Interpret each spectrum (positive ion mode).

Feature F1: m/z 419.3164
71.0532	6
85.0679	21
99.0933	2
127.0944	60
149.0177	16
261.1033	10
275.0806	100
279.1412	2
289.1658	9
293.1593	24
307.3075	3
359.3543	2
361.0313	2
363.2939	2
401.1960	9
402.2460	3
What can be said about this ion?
Best ion formula, uncertain: C26H43O4+. A better scan would help confirm this. Much of the strong signal is not assigned to this ion. RT = 819 s

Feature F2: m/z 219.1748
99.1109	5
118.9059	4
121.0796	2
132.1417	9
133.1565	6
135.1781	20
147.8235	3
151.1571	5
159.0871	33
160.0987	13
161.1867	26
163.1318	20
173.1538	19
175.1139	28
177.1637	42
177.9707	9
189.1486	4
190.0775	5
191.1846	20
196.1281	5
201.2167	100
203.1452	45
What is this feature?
Losses from the precursor: C2H2O to 177.1637. Formula: undetermined. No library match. RT = 818 s

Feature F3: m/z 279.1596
149.0238	100	C8H5O3+
236.1738	4
237.1756	10
279.1574	9	precursor
Which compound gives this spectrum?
Ion C16H23O4+, likely [M+H]+ of C16H22O4; structure open. Likely class: Benzene and substituted derivatives. Estimated probability 0.90. RT = 813 s.
Possible structures for C16H22O4 [M+H]+ (probability): Diisobutyl phthalate, CC(C)COC(=O)c1ccccc1C(=O)OCC(C)C: 0.30 | Dibutyl phthalate, CCCCOC(=O)c1ccccc1C(=O)OCCCC: 0.08 | Octyl hydrogen phthalate, CCCCCCCCOC(=O)c1ccccc1C(=O)O: 0.07 | 2-Methyl butyl propyl phthalate, CCCOC(=O)c1ccccc1C(=O)OCC(C)CC: 0.03 | something else: 0.52

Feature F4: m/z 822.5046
164.0074	6	C4H3N3NaO3+
219.1752	12	C15H23O+
241.1572	3	C15H22NaO+
245.1523	2	C14H22NaO2+
270.1841	2	C16H25NNaO+
282.1474	3	C16H21NNaO2+
325.1537	6	C17H22N2NaO3+
327.1693	1
330.1070	1
368.1595	23	C18H23N3NaO4+
370.1752	3	C18H25N3NaO4+
382.1752	5	C19H25N3NaO4+
386.1701	15	C18H25N3NaO5+
548.2750	2	C29H39N3NaO6+
586.3273	33
587.3289	1
588.3422	2	C33H47N3NaO5+
601.3510	5	C36H50NaO6+
604.3378	13
765.4347	3
766.4434	8	C44H61N3NaO7+ loss of C4H8
822.5053	100	precursor
What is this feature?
Ion C48H69N3NaO7+, likely [M+Na]+ of C48H69N3O7; structure open. Estimated probability 0.89. RT = 808 s.
Possible structures for C48H69N3O7 [M+Na]+ (probability): CC(C)(C)c1cc(Cn2c(=O)n(Cc3cc(C(C)(C)C)c(O)c(C(C)(C)C)c3)c(=O)n(Cc3cc(C(C)(C)C)c(O)c(C(C)(C)CO)c3)c2=O)cc(C(C)(C)C)c1O (in silico): 0.07 | CC(C)(C)c1cc(Cn2c(=O)n(Cc3cc(C(C)(C)C)c(O)c(C(C)(C)C)c3)c(=O)n(C(O)c3cc(C(C)(C)C)c(O)c(C(C)(C)C)c3)c2=O)cc(C(C)(C)C)c1O (in silico): 0.04 | CC(C)(C)c1cc(Cn2c(=O)n(Cc3cc(C(C)(C)C)c(O)c(C(C)(C)C)c3)c(=O)n(Cc3cc(C(C)(C)C)c(O)c(C(C)(C)C)c3O)c2=O)cc(C(C)(C)C)c1O (in silico): 0.04 | something else: 0.85

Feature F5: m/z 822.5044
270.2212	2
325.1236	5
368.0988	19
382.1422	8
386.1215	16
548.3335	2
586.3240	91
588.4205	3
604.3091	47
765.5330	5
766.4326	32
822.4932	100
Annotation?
Best ion formula, uncertain: C48H69N3NaO7+. A better scan would help confirm this. RT = 817 s

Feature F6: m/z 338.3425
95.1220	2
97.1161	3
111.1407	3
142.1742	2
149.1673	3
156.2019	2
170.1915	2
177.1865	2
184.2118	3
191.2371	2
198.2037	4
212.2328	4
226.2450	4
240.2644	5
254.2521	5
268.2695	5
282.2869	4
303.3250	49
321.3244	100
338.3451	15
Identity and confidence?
Best ion formula, uncertain: C22H44NO+. A better scan would help confirm this. Much of the strong signal is not assigned to this ion. RT = 820 s

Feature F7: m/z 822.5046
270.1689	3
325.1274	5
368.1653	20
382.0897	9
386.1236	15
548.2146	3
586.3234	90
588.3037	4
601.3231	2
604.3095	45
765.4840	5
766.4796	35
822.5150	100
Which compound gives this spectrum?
Best ion formula, uncertain: C48H69N3NaO7+. A better scan would help confirm this. RT = 809 s

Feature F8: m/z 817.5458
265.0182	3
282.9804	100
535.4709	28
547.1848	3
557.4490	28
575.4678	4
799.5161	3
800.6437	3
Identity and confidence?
Best ion formula, uncertain: C48H73N4O7+. This ion alone may not settle the call. Much of the strong signal is not assigned to this ion. RT = 816 s

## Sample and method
MS platform: LTQ Velos ETD
Run type: pooled QC
Method: LC-MS/MS lipidomics, positive mode
Data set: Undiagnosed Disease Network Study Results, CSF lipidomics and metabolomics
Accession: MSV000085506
